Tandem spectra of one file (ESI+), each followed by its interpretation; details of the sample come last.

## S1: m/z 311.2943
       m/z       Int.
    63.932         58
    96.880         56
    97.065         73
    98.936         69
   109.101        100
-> Tentative composition C20H39O2+. The spectrum may be mixed. RT 0.6 min. CE 30.

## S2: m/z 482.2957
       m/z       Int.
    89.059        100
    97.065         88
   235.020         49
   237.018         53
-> The ion is C22H44NO10+. This scan alone may not settle the call. Confidence 0.95. The spectrum may be mixed. RT 0.6 min. CE 30.
Peak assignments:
  89.059: C4H9O2+
  97.065: C6H9O+

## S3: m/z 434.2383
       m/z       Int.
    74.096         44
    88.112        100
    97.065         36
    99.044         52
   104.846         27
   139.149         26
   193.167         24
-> Ranked ion formulas (unconfirmed): C20H36NO9+ (66% of fragment height). Under C20H36NO9+: assigned ions: 139.149 C10H19+, 99.044 C5H7O2+, 97.065 C6H9O+. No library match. The spectrum may be mixed. RT 0.6 min. CE 30.

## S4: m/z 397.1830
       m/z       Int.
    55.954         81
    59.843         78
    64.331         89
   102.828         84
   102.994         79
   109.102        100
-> The ion is C18H30NaO8+. Another ion of the same compound would help confirm this. Some main peaks are unassigned, so the spectrum may be mixed. The spectrum may be mixed. RT 0.6 min. CE 30.

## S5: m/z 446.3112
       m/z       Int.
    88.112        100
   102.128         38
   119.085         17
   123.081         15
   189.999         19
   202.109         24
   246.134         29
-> Fragments with one fitting formula: 119.085 C9H11+, 102.128 C6H16N+, 88.112 C5H14N+. No formula scored well. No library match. The spectrum may be mixed. RT 0.6 min. CE 30.

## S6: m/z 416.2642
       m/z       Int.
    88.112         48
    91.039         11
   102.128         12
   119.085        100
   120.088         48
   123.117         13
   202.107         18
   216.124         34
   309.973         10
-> Fragments with one fitting formula: 123.117 C9H15+, 119.085 C9H11+, 102.128 C6H16N+, 91.039 C3H7O3+, 88.112 C5H14N+. No formula scored well. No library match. The spectrum may be mixed. RT 0.6 min. CE 30.

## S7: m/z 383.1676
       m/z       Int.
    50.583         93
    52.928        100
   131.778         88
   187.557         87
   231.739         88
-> Tentative composition C17H28NaO8+. Another ion of the same compound would help confirm this. Some main peaks are unassigned, so the spectrum may be mixed. The spectrum may be mixed. RT 0.6 min. CE 30.

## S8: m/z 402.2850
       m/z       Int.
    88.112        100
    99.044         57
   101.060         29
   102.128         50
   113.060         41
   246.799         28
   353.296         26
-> Tentative composition C21H40NO6+. Confidence 0.70. The spectrum may be mixed. RT 0.6 min. CE 30.
Peak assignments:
  88.112: C5H14N+
  99.044: C5H7O2+
  101.060: C5H9O2+
  102.128: C6H16N+
  113.060: C6H9O2+

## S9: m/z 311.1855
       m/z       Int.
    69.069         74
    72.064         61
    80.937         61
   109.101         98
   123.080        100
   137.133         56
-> Tentative composition C17H27O5+. This scan alone may not settle the call. Confidence 0.86. The spectrum may be mixed. RT 0.6 min. CE 30.
Peak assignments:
  69.069: C5H9+
  109.101: C8H13+
  123.080: C8H11O+
  137.133: C10H17+

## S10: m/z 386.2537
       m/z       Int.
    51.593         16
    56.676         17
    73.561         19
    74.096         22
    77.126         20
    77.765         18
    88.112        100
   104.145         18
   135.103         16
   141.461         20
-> Tentative composition C20H36NO6+. This scan alone may not settle the call. Some main peaks are unassigned, so the spectrum may be mixed. The spectrum may be mixed. RT 0.6 min. CE 30.

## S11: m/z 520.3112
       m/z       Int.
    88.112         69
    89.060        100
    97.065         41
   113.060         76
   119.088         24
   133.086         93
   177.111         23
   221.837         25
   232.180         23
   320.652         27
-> Fragments with one fitting formula: 133.086 C6H13O3+, 113.060 C6H9O2+, 97.065 C6H9O+, 89.060 C4H9O2+, 88.112 C5H14N+. No formula scored well. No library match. The spectrum may be mixed. RT 0.6 min. CE 30.

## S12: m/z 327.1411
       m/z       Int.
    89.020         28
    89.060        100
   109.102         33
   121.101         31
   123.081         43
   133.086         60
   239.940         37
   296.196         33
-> Tentative composition C14H24NaO7+. Another ion of the same compound would help confirm this. Confidence 0.73. The spectrum may be mixed. RT 0.6 min. CE 30.
Peak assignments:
  89.060: C4H9O2+
  121.101: C9H13+
  123.081: C8H11O+
  133.086: C6H13O3+

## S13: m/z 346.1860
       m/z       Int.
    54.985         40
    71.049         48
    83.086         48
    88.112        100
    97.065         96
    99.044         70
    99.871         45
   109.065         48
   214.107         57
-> Tentative composition C16H28NO7+. This scan alone may not settle the call. Confidence 0.86. The spectrum may be mixed. RT 0.6 min. CE 30.
Peak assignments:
  71.049: C4H7O+
  83.086: C6H11+
  88.112: C5H14N+
  97.065: C6H9O+
  99.044: C5H7O2+
  109.065: C7H9O+
  214.107: C10H16NO4+

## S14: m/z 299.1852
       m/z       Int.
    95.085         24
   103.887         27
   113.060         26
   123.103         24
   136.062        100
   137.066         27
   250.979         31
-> Tentative composition C16H27O5+. Another ion of the same compound would help confirm this. Some main peaks are unassigned, so the spectrum may be mixed. The spectrum may be mixed. RT 0.6 min. CE 30.

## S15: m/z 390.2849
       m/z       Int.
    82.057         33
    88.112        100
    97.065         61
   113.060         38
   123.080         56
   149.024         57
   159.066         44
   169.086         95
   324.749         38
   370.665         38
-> Tentative composition C20H40NO6+. This scan alone may not settle the call. Confidence 0.86. The spectrum may be mixed. RT 0.6 min. CE 30.
Peak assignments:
  88.112: C5H14N+
  97.065: C6H9O+
  113.060: C6H9O2+
  123.080: C8H11O+
  149.024: C8H5O3+
  159.066: C7H11O4+
  169.086: C9H13O3+

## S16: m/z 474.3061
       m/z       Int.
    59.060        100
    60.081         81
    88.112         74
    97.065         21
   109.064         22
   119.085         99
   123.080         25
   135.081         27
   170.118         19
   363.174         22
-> Tentative composition C24H44NO8+. The call may need more than this one scan. Confidence 0.76. The spectrum may be mixed. RT 0.6 min. CE 30.
Peak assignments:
  97.065: C6H9O+
  109.064: C7H9O+
  119.085: C9H11+
  123.080: C8H11O+
  170.118: C9H16NO2+

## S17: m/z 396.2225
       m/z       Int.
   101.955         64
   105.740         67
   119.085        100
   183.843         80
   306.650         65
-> Tentative composition C17H34NO9+. Another ion of the same compound would help confirm this. Some main peaks are unassigned, so the spectrum may be mixed. The spectrum may be mixed. RT 0.6 min. CE 30.

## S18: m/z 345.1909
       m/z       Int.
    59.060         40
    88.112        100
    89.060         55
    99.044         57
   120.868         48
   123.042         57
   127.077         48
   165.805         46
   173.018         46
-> The ion is C17H29O7+. Another ion of the same compound would help confirm this. The spectrum may be mixed. RT 0.6 min. CE 30.

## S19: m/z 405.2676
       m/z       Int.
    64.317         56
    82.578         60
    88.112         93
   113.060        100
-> Tentative composition C20H38NO7+. What was isolated is the M+1 isotope of that ion. Confidence 0.84. The spectrum may be mixed. RT 0.6 min. CE 30.

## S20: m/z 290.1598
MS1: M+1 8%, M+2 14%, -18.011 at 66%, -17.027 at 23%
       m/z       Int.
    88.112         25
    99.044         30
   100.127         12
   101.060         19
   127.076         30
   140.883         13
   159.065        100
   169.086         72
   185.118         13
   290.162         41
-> Tentative composition C13H24NO6+. Confidence 0.55. RT 0.7 min. CE 30.
Peak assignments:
  88.112: C5H14N+
  99.044: C5H7O2+
  101.060: C5H9O2+
  127.076: C7H11O2+
  159.065: C7H11O4+
  169.086: C9H13O3+
  290.162: C13H24NO6+ (precursor)

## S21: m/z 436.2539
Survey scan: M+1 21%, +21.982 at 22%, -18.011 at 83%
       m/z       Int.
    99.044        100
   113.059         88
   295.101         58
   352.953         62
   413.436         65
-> Tentative composition C20H38NO9+. This scan alone may not settle the call. Confidence 0.87. RT 0.7 min. CE 30.
Peak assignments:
  99.044: C5H7O2+
  113.059: C6H9O2+
  295.101: C11H19O9+

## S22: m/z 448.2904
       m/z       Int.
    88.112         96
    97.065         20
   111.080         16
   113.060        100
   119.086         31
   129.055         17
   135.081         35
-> Fragments with one fitting formula: 129.055 C6H9O3+, 119.086 C9H11+, 113.060 C6H9O2+, 111.080 C7H11O+, 97.065 C6H9O+, 88.112 C5H14N+. No formula scored well. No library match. The spectrum may be mixed. RT 0.7 min. CE 30.

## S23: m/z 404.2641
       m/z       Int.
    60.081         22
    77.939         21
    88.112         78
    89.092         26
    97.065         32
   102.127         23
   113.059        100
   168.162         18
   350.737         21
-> Tentative composition C20H38NO7+. This scan alone may not settle the call. Confidence 0.84. The spectrum may be mixed. RT 0.7 min. CE 30.
Peak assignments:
  60.081: C3H10N+
  88.112: C5H14N+
  97.065: C6H9O+
  102.127: C6H16N+
  113.059: C6H9O2+

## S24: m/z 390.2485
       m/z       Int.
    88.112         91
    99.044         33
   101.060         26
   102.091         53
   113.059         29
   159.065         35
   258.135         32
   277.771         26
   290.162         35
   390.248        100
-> Tentative composition C19H36NO7+. This scan alone may not settle the call. Confidence 0.85. The spectrum may be mixed. RT 0.7 min. CE 30.
Peak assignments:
  88.112: C5H14N+
  99.044: C5H7O2+
  101.060: C5H9O2+
  102.091: C5H12NO+
  113.059: C6H9O2+
  159.065: C7H11O4+
  390.248: C19H36NO7+ (precursor)

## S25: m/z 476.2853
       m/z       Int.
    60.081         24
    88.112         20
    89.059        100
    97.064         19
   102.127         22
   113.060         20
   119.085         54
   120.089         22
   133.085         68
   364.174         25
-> Ranked ion formulas (unconfirmed): C23H42NO9+ (79% of fragment height). Under C23H42NO9+: main product ions: 133.085 C6H13O3+, 119.085 C9H11+, 113.060 C6H9O2+, 97.064 C6H9O+, 89.059 C4H9O2+. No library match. The spectrum may be mixed. RT 0.7 min. CE 30.

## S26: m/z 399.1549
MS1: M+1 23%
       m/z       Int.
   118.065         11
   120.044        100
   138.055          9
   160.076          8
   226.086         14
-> [M+H]+ of C21H22N2O6; best candidate, uncertain: Nc1ccccc1C(=O)OCC1OC(n2ccc3ccccc32)C(O)C(O)C1O. Confidence 0.65. RT 0.7 min. CE 30.
Structure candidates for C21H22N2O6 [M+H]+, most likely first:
  Nc1ccccc1C(=O)OCC1OC(n2ccc3ccccc32)C(O)C(O)C1O: 0.65
  not listed: 0.35
Peak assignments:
  118.065: C8H8N+
  120.044: C7H6NO+
  138.055: C7H8NO2+
  160.076: C10H10NO+
  226.086: C14H12NO2+

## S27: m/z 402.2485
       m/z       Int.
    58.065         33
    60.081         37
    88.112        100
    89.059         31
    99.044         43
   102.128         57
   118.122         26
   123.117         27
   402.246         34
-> Tentative composition C20H36NO7+. Another ion of the same compound would help confirm this. Confidence 0.84. The spectrum may be mixed. RT 0.7 min. CE 30.
Peak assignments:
  58.065: C3H8N+
  60.081: C3H10N+
  88.112: C5H14N+
  89.059: C4H9O2+
  99.044: C5H7O2+
  102.128: C6H16N+
  118.122: C6H16NO+
  123.117: C9H15+
  402.246: C20H36NO7+ (precursor)

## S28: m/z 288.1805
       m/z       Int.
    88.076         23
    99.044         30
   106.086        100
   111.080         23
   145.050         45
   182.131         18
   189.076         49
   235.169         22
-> Tentative composition C14H26NO5+. Confidence 0.61. The spectrum may be mixed. RT 0.7 min. CE 30.
Structure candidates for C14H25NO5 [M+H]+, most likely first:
  O=C(O)CCC(=O)OCCN(CCO)C1CCCCC1 (in silico): 0.11
  not listed: 0.89
Peak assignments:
  88.076: C4H10NO+
  99.044: C5H7O2+
  106.086: C4H12NO2+
  111.080: C7H11O+
  145.050: C6H9O4+
  189.076: C8H13O5+ loss of C6H13N

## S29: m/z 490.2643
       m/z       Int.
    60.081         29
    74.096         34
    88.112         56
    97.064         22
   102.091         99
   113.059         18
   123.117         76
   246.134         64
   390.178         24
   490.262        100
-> Fragments with one fitting formula: 123.117 C9H15+, 102.091 C5H12NO+, 97.064 C6H9O+, 88.112 C5H14N+, 74.096 C4H12N+, 60.081 C3H10N+. No formula scored well. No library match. The spectrum may be mixed. RT 0.7 min. CE 30.

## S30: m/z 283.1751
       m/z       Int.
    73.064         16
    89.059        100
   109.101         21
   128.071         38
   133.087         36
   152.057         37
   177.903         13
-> [M+H]+ of C12H26O7; best candidate, uncertain: Hexaethylene glycol, OCCOCCOCCOCCOCCOCCO. Confidence 0.56. The spectrum may be mixed. RT 0.7 min. CE 30.
Structure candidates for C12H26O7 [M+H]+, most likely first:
  Hexaethylene glycol, OCCOCCOCCOCCOCCOCCO: 0.56
  not listed: 0.44
Peak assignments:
  73.064: C4H9O+
  89.059: C4H9O2+
  109.101: C8H13+
  133.087: C6H13O3+

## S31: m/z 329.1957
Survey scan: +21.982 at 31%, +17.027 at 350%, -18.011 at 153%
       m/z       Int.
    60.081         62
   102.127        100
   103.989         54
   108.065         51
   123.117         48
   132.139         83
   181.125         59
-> Tentative composition C17H29O6+. Another ion of the same compound would help confirm this. Some main peaks are unassigned, so the spectrum may be mixed. RT 0.7 min. CE 30.

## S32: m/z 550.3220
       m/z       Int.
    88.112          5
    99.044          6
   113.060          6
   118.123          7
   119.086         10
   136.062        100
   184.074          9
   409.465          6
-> Fragments with one fitting formula: 136.062 C5H6N5+, 119.086 C9H11+, 118.123 C6H16NO+, 113.060 C6H9O2+, 99.044 C5H7O2+. No formula scored well. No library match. The spectrum may be mixed. RT 0.7 min. CE 30.

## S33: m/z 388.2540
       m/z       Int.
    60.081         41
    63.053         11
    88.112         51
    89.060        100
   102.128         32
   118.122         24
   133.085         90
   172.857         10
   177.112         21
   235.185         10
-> Tentative composition C16H38NO9+. Confidence 0.74. The spectrum may be mixed. RT 0.7 min. CE 30.
Peak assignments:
  89.060: C4H9O2+
  133.085: C6H13O3+
  177.112: C8H17O4+

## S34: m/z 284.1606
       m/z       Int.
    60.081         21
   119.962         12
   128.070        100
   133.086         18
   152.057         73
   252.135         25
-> Fragments with one fitting formula: 133.086 C6H13O3+, 128.070 C6H10NO2+, 60.081 C3H10N+. No formula scored well. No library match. The spectrum may be mixed. RT 0.7 min. CE 30.

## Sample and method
Sample origin: Caenorhabditis elegans
Mass spectrometer: Thermo Orbitrap ID-X Tribrid
Material: whole worms (day 1 adults)
Genotype: osm-8(dr170) mutant
Method: positive mode lipidomics, C18
Time: day 1 adult
Medium: NGM plates with OP50, 51 mM NaCl
Run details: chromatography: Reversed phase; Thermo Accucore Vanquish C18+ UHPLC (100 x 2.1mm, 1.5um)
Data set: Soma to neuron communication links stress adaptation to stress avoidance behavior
